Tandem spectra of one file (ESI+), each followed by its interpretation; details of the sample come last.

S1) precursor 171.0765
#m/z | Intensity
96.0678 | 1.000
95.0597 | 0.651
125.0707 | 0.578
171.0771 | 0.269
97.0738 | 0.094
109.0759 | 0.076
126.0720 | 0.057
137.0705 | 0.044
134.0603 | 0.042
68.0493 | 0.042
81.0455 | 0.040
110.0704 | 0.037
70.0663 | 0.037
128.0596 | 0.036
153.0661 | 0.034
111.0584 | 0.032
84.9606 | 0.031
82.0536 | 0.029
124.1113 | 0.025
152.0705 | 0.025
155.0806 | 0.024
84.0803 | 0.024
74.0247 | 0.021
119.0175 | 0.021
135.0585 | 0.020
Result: Mass differences fit CH2O2 to 125.0707. Fragment formulas: 125.0707 C6H9N2O+, 109.0759 C6H9N2+, 95.0597 C5H7N2+, 81.0455 C4H5N2+, 68.0493 C4H6N+. Tentatively 1-methyl-5-imidazolelactic acid, Cn1cncc1CC(O)C(=O)O (C7H10N2O3, [M+H]+). Class: Azoles. Confidence 0.62. tR 0.3 min.
Candidates for C7H10N2O3 [M+H]+, with the chance of each: 1-methyl-5-imidazolelactic acid, Cn1cncc1CC(O)C(=O)O (0.62); 2-hydroxy-3-(1-methylimidazol-4-yl)propanoic acid, Cn1cnc(CC(O)C(=O)O)c1 (0.07); other (0.31)

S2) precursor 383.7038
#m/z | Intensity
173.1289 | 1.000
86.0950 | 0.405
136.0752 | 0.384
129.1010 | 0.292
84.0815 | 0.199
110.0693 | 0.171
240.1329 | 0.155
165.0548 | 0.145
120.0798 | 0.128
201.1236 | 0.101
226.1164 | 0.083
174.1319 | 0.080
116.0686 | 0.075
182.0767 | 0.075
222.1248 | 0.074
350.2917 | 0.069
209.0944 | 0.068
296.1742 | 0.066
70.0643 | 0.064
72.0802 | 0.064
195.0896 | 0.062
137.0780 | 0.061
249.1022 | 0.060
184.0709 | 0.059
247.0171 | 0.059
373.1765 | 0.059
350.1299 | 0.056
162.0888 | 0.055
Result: By mass alone: 136.0752 C8H10NO+, 72.0802 C4H10N+. Commonly read as 136.0752 (tyrosine immonium), though other structures fit. No confident formula. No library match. tR 2.6 min.

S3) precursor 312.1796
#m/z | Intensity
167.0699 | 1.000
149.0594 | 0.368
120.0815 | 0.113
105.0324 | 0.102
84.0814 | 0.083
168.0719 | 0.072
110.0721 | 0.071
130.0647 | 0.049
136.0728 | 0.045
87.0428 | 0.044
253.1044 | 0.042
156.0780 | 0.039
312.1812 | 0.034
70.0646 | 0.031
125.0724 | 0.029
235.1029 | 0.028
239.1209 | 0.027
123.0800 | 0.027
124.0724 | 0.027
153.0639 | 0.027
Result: Peaks explained: 167.0699 C9H11O3+, 149.0594 C9H9O2+. Likely formula C16H26NO5 ([M]+, ion C16H26NO5+). Confidence 0.78. tR 2.7 min.
Candidates for C16H26NO5 [M]+, with the chance of each: COc1cc(CCC(=O)OCC[N+](C)(C)C)cc(OC)c1O (in silico) (0.16); other (0.84)

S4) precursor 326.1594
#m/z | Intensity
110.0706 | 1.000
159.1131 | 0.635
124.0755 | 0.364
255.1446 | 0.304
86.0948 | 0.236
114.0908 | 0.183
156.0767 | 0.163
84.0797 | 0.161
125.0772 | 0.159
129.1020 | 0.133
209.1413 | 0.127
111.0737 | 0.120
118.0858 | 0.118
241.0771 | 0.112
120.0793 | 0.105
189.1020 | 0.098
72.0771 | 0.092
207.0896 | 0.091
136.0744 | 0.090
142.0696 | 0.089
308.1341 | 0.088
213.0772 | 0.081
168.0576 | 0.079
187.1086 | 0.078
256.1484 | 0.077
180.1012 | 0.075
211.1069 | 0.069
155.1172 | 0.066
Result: Tentative composition C16H24NO6+. This spectrum alone may not be enough to confirm it. Much of the strong signal is not assigned to this ion. tR 2.9 min.

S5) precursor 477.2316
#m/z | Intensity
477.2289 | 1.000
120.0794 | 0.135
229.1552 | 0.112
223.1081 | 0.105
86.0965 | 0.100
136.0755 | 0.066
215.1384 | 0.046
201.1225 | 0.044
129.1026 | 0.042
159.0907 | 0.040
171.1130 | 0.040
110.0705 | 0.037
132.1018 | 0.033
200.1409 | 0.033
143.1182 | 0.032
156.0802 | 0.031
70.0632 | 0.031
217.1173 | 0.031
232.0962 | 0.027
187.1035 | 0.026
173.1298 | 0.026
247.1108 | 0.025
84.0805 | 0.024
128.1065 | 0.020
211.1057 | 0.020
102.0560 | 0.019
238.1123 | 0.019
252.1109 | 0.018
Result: By mass alone: 159.0907 C10H11N2+, 136.0755 C8H10NO+, 129.1026 C6H13N2O+, 110.0705 C5H8N3+, 86.0965 C5H12N+. Commonly read as 159.0907 (tryptophan immonium), 136.0755 (tyrosine immonium), 110.0705 (histidine immonium), though other structures fit. No confident formula. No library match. tR 3.0 min.

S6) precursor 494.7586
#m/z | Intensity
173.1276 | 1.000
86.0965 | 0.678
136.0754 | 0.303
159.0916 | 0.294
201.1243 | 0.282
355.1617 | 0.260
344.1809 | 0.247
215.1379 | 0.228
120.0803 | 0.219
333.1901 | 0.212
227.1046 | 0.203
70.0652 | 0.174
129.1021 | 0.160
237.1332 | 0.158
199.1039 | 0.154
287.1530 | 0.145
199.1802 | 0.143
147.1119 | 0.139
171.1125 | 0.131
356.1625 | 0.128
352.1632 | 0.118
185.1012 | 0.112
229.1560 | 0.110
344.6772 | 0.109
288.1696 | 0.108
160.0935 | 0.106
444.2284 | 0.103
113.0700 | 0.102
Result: By mass alone: 159.0916 C10H11N2+, 136.0754 C8H10NO+, 120.0803 C8H10N+, 86.0965 C5H12N+, 70.0652 C4H8N+. Commonly read as 159.0916 (tryptophan immonium), 136.0754 (tyrosine immonium), 120.0803 (phenylalanine immonium), though other structures fit. No confident formula. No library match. tR 3.1 min.

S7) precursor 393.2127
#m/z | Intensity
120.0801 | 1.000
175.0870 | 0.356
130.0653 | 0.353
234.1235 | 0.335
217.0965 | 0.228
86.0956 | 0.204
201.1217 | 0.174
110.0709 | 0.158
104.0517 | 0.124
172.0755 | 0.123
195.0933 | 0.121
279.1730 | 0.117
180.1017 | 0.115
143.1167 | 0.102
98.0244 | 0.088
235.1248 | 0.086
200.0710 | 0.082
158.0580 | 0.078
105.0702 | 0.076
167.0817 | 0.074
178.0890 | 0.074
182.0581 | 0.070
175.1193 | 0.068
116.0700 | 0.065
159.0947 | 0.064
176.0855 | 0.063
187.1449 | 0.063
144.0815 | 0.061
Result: Fragment formulas: 234.1235 C12H16N3O2+, 217.0965 C12H13N2O2+, 175.0870 C10H11N2O+, 130.0653 C9H8N+, 120.0801 C8H10N+, 86.0956 C5H12N+. Likely formula C19H28N4O5 ([M+H]+, ion C19H29N4O5+). Confidence 0.92. tR 3.3 min.
Candidates for C19H28N4O5 [M+H]+, with the chance of each: Asn-Phe-Leu, CC(C)CC(NC(=O)C(Cc1ccccc1)NC(=O)C(N)CC(N)=O)C(=O)O (0.30); Asn-Phe-Ile, CCC(C)C(NC(=O)C(Cc1ccccc1)NC(=O)C(N)CC(N)=O)C(=O)O (0.09); other (0.61)

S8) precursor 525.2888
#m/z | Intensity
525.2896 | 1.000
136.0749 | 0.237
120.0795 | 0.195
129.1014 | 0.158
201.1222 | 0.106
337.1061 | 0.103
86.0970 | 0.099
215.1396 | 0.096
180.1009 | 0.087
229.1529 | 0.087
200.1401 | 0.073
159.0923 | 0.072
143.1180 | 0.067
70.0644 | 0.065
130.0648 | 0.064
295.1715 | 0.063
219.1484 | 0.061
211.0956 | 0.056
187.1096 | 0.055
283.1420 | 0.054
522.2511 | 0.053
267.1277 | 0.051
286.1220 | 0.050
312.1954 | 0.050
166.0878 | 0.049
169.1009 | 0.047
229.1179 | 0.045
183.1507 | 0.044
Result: By mass alone: 169.1009 C13H13+, 143.1180 C7H15N2O+, 130.0648 C9H8N+, 70.0644 C4H8N+. Commonly read as 130.0648 (indole methylene), 70.0644 (proline immonium), though other structures fit. No confident formula. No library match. tR 3.3 min.

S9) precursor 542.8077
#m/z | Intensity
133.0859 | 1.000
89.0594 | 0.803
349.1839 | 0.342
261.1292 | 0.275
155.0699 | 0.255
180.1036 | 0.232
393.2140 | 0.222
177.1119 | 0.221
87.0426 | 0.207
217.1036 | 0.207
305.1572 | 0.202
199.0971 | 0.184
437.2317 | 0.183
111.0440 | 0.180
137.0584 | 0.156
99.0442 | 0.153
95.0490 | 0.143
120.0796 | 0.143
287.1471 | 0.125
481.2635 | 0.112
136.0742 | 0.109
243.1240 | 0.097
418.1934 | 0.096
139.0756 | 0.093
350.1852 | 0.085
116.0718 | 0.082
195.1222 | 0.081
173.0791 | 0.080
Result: By mass alone: 155.0699 C8H11O3+, 133.0859 C6H13O3+, 111.0440 C6H7O2+, 99.0442 C5H7O2+, 89.0594 C4H9O2+. Commonly read as 133.0859 (polyethylene glycol unit), 89.0594 (polyethylene glycol unit), though other structures fit. No confident formula. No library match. tR 3.8 min.

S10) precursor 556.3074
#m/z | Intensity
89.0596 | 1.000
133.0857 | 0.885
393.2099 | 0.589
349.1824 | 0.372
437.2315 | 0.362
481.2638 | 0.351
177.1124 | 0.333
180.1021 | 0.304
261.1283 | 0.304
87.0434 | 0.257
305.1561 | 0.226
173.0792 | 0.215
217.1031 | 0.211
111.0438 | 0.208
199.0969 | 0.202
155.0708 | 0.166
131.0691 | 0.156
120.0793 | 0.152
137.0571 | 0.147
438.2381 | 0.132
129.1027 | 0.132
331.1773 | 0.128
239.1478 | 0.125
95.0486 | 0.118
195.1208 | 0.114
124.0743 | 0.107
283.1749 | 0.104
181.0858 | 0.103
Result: By mass alone: 133.0857 C6H13O3+, 111.0438 C6H7O2+, 89.0596 C4H9O2+, 87.0434 C4H7O2+. Commonly read as 133.0857 (polyethylene glycol unit), 89.0596 (polyethylene glycol unit), though other structures fit. No confident formula. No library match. tR 3.8 min.

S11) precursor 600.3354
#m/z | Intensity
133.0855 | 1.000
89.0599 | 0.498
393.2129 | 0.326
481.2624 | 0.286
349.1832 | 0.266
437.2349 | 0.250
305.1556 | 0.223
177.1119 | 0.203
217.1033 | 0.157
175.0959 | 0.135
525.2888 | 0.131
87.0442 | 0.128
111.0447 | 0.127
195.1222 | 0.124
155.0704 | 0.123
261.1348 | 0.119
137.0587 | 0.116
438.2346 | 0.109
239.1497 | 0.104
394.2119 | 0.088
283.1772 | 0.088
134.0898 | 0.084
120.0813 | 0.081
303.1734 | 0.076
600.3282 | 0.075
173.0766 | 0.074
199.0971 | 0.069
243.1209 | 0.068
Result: By mass alone: 155.0704 C8H11O3+, 133.0855 C6H13O3+, 89.0599 C4H9O2+, 87.0442 C4H7O2+. Commonly read as 133.0855 (polyethylene glycol unit), 89.0599 (polyethylene glycol unit), though other structures fit. No confident formula. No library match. tR 3.9 min.

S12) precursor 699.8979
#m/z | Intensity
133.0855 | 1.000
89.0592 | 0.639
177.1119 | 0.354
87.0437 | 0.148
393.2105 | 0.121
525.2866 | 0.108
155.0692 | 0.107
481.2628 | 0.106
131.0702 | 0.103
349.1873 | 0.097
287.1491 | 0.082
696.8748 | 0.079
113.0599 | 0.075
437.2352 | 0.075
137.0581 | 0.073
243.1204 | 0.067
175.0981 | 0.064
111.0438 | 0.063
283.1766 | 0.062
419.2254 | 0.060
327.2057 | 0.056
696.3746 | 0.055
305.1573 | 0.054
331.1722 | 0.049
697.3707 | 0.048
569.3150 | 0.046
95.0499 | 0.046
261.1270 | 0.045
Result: By mass alone: 133.0855 C6H13O3+, 131.0702 C6H11O3+, 113.0599 C6H9O2+, 89.0592 C4H9O2+, 87.0437 C4H7O2+. Commonly read as 133.0855 (polyethylene glycol unit), 89.0592 (polyethylene glycol unit), though other structures fit. No confident formula. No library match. tR 4.0 min.

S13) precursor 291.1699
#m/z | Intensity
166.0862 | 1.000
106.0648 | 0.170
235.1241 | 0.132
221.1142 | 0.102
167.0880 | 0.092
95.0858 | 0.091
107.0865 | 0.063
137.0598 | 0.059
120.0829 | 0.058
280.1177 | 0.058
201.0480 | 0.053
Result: Fragment formulas: 166.0862 C9H12NO2+, 106.0648 C7H8N+, 95.0858 C7H11+. Tentative composition C16H23N2O3+. Confidence 0.64. tR 5.1 min.

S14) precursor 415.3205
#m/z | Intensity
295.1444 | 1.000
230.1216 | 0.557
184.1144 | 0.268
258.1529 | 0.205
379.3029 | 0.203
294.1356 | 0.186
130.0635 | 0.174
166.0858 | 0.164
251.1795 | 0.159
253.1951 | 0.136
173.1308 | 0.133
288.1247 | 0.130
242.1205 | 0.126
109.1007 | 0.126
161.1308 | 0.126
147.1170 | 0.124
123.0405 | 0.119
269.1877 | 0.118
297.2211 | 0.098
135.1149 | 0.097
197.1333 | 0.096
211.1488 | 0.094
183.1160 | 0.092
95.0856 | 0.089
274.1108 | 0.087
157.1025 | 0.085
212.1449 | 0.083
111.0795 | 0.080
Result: Fragments: 297.2211 C21H29O+, 253.1951 C19H25+, 183.1160 C14H15+, 147.1170 C11H15+, 109.1007 C8H13+, 95.0856 C7H11+. Tentative composition C27H43O3+. Much of the strong signal is not assigned to this ion. tR 5.1 min.

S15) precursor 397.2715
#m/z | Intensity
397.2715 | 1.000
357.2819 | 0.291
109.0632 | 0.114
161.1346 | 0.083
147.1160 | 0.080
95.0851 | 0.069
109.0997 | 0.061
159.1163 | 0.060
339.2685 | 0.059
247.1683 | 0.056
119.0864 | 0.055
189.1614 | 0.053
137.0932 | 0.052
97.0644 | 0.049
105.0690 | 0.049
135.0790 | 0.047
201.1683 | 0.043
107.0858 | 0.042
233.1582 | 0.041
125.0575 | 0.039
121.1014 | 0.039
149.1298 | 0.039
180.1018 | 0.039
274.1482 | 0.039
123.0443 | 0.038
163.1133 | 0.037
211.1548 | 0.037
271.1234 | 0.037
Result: Peaks explained: 147.1160 C11H15+, 95.0851 C7H11+. Likely formula C24H38O3 ([M+Na]+, ion C24H38NaO3+). tR 5.2 min.

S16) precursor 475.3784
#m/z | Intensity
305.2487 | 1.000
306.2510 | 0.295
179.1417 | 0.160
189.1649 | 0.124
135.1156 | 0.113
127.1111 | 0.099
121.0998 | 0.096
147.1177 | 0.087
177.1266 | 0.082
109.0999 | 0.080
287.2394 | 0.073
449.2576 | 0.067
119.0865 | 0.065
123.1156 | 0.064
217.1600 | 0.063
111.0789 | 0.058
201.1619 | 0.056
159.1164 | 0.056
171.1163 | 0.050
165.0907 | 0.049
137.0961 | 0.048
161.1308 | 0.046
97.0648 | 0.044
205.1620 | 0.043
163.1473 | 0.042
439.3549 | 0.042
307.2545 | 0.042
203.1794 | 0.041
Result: Tentative composition C30H51O4+. Another ion of the same compound would help confirm this. tR 6.0 min.

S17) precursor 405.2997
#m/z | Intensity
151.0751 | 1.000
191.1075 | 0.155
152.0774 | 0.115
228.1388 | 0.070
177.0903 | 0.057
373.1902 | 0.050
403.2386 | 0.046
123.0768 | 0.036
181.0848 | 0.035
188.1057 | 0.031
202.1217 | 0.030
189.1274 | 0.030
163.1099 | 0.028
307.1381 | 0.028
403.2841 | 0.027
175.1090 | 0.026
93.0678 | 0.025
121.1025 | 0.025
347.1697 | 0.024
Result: [M+H]+ of C25H40O4; a weak lead is 11'-Carboxy-gamma-chromanol, Cc1c(O)cc2c(c1C)OC(C)(CCCC(C)CCCC(C)CCC(=O)O)CC2 or something close to it. A better scan would help confirm this. Confidence 0.64. tR 7.6 min.
Candidates for C25H40O4 [M+H]+, with the chance of each: 11'-Carboxy-gamma-chromanol, Cc1c(O)cc2c(c1C)OC(C)(CCCC(C)CCCC(C)CCC(=O)O)CC2 (0.64); other (0.36)

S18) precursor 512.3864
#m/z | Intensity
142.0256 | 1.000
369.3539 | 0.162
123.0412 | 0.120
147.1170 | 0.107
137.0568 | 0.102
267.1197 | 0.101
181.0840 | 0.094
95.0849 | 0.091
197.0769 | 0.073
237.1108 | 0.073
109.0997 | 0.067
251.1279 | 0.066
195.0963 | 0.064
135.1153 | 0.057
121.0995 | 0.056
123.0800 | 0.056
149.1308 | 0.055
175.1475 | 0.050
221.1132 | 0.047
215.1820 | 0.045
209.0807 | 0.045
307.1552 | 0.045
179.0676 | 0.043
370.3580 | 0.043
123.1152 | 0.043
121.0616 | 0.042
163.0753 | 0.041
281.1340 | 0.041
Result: By mass alone: 147.1170 C11H15+, 123.0800 C8H11O+, 95.0849 C7H11+. No confident formula. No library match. tR 8.0 min.

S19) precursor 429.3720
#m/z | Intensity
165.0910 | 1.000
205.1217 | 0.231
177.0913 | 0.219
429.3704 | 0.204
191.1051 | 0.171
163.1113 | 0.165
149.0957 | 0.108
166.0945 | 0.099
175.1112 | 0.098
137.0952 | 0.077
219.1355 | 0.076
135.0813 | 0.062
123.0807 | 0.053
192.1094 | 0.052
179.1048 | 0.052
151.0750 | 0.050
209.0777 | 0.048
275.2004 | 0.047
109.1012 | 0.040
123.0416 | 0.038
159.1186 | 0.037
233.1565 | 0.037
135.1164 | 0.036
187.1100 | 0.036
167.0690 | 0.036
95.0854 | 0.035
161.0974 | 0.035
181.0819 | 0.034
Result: Peaks explained: 205.1217 C13H17O2+, 165.0910 C10H13O2+. Tentative composition C29H49O2+. Confidence 0.58. tR 10.0 min.
Candidates, with the chance of each: Cc1c(C)c2c(c(C)c1O)C=CC(C)(CCCC(C)CCCC(C)CCCC(C)C)O2 as [M+H]+ (0.30); Tocopherylquinone, CC1=C(C)C(=O)C(CCC(C)(O)CCCC(C)CCCC(C)CCCC(C)C)=C(C)C1=O as [M+H-H2O]+ (0.07); other (0.63)

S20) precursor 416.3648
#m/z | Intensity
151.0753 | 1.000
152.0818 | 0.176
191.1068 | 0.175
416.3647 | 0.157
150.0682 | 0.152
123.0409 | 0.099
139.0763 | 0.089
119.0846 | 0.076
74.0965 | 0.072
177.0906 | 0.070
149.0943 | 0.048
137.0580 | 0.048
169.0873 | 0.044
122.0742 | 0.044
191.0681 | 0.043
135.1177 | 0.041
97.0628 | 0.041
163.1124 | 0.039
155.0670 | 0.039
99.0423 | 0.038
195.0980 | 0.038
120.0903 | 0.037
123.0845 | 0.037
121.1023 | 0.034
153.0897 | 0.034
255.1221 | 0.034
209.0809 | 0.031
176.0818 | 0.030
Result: By mass alone: 151.0753 C9H11O2+, 119.0846 C9H11+, 74.0965 C4H12N+. Ranked ion formulas (unconfirmed): C24H51NO2P+ 0.11. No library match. tR 10.3 min.

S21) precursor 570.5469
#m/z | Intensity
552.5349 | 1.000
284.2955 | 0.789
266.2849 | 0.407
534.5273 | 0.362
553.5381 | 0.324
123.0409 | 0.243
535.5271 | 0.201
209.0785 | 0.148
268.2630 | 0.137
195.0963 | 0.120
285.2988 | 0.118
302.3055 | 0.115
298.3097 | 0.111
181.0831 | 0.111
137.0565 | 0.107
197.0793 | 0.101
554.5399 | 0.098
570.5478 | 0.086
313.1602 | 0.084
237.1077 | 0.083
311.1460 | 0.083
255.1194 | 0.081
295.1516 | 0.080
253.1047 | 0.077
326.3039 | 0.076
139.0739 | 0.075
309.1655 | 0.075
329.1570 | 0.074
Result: Mass differences fit H2O to 552.5349. No confident formula. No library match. tR 10.5 min.

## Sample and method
Species: Homo sapiens
MS platform: maXis
Preparation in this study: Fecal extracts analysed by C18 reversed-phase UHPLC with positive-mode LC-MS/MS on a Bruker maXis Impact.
Treatment: ketone supplementation with ketogenic diet
Material: feces
Method: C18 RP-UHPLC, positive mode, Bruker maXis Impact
Time: post supplementation
Title: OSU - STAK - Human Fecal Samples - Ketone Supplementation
